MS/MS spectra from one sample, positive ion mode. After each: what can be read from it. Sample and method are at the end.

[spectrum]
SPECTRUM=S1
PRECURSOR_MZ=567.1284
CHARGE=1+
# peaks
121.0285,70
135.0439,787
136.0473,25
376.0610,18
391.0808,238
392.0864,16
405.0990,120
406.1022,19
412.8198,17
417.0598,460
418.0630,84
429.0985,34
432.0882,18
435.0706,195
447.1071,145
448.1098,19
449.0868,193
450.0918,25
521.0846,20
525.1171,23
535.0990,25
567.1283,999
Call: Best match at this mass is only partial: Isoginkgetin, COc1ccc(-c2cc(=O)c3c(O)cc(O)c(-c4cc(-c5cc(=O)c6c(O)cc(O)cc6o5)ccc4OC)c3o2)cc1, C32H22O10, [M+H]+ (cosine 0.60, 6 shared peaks). No formula scored well. RT = 4.6 min

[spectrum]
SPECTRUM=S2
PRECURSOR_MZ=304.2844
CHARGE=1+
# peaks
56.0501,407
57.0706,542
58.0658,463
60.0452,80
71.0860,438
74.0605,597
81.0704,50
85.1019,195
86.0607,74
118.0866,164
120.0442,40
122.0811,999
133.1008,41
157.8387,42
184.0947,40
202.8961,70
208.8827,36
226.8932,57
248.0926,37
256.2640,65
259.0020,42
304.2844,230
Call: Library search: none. No formula scored well. Fragments with one fitting formula: 122.0811 C4H12NO3+, 74.0605 C3H8NO+, 58.0658 C3H8N+. RT = 4.6 min

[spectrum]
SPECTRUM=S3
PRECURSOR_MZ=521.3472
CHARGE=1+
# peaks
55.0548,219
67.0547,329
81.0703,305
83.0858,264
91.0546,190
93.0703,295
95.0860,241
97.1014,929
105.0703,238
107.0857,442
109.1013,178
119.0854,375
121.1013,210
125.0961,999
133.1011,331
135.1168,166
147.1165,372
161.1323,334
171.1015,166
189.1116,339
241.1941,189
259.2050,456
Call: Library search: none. No formula scored well. Fragments with one fitting formula: 125.0961 C8H13O+, 107.0857 C8H11+, 97.1014 C7H13+. RT = 4.6 min

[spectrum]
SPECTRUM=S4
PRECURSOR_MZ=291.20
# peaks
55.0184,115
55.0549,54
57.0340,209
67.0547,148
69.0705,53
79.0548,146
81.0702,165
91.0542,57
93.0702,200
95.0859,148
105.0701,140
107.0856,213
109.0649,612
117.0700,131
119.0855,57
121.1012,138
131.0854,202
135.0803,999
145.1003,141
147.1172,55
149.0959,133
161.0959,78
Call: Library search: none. No formula scored well. Fragments with one fitting formula: 81.0702 C6H9+, 67.0547 C5H7+, 57.0340 C3H5O+. RT = 4.6 min

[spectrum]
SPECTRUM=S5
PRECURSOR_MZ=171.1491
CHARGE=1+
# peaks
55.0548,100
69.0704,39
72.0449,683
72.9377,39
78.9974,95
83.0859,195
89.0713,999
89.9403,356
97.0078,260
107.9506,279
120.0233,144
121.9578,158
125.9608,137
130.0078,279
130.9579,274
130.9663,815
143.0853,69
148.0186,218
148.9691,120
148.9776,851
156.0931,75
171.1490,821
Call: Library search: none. No formula scored well. Fragments with one fitting formula: 89.0713 C3H9N2O+, 83.0859 C6H11+, 72.0449 C3H6NO+. RT = 4.6 min

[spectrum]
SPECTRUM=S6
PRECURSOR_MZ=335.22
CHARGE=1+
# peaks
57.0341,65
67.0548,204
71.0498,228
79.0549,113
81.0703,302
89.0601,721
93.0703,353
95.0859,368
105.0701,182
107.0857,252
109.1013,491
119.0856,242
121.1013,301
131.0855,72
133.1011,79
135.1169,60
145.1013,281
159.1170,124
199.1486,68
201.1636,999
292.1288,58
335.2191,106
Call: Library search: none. No formula scored well. Fragments with one fitting formula: 109.1013 C8H13+, 95.0859 C7H11+, 89.0601 C4H9O2+. RT = 4.6 min

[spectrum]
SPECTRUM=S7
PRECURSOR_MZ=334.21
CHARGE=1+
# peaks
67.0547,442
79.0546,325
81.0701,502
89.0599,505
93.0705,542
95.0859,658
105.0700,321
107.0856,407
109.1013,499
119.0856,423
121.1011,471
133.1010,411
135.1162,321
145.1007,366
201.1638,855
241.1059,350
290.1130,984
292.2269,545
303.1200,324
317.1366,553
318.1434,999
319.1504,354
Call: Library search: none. No formula scored well. Fragments with one fitting formula: 95.0859 C7H11+, 93.0705 C7H9+, 89.0599 C4H9O2+. RT = 4.6 min

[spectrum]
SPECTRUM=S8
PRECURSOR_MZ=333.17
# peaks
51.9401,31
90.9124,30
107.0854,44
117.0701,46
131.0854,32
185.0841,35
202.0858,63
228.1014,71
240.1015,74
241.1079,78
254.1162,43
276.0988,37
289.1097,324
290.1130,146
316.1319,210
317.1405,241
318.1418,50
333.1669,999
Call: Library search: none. No formula scored well. Fragments with one fitting formula: 131.0854 C10H11+, 117.0701 C9H9+, 107.0854 C8H11+. RT = 4.7 min

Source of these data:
Organism: Euphorbiaceae
Acquired on: Q-Exactive Plus
Preparation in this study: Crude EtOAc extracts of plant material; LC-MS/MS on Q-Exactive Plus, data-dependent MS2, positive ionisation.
Sample: material: plant crude extract; method: Q-Exactive Plus, ddMS2, positive mode; setting: New Caledonia; extract: ethyl acetate
Data set: New Caledonian Euphorbiaceae part2
